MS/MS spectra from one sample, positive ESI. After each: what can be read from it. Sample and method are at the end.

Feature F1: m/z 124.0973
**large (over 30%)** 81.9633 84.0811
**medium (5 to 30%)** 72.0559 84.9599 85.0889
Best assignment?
No formula scored well. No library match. Elutes at 432 s.

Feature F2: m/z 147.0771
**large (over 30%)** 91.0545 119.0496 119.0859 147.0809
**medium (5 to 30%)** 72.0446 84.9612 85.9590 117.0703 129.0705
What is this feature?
Losses from the precursor: C2H5NO2 to 72.0446. By mass alone: 72.0446 C3H6NO+. No formula scored well. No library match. Elutes at 435 s.

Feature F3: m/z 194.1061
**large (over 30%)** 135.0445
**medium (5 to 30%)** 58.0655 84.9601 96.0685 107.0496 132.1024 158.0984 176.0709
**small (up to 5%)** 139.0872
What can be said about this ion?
By mass alone: 58.0655 C3H8N+. No formula scored well. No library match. Elutes at 434 s.

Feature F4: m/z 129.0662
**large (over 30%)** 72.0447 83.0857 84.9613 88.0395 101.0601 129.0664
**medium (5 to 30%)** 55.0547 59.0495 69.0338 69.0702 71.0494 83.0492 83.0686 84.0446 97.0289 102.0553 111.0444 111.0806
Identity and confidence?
Ion formula C5H9N2O2+; adduct and structure open. Elutes at 430 s.

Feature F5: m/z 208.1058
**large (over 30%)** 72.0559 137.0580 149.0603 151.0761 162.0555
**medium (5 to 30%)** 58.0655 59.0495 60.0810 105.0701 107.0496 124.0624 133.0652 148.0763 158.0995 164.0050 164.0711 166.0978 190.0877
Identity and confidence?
By mass alone: 166.0978 C8H12N3O+, 72.0559 C2H6N3+, 60.0810 C3H10N+, 59.0495 C3H7O+, 58.0655 C3H8N+. No formula scored well. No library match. Elutes at 434 s.

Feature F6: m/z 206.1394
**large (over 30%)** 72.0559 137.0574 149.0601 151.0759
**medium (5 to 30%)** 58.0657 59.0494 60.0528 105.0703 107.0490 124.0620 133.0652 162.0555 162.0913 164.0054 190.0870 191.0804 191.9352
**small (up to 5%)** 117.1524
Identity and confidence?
Tentative composition C9H20NO4+. The call may need more than this one scan. Some main peaks are unassigned, so the spectrum may be mixed. Elutes at 433 s.

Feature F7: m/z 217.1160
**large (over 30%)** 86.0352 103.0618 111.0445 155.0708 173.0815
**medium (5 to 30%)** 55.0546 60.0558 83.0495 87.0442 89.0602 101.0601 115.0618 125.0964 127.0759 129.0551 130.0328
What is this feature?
By mass alone: 89.0602 C4H9O2+. No formula scored well. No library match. Elutes at 432 s.

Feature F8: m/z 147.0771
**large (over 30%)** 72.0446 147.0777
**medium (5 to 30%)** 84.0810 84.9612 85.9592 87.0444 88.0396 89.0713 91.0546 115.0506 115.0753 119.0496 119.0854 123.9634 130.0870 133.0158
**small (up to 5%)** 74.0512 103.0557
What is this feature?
Ion C5H11N2O3+, likely [M+H]+ of C5H10N2O3; structure open. Elutes at 431 s.

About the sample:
Instrument: Q Exactive
Preparation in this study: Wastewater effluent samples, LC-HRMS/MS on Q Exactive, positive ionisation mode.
Method: positive mode LC-MS/MS Q Exactive
Material: wastewater effluent
Study: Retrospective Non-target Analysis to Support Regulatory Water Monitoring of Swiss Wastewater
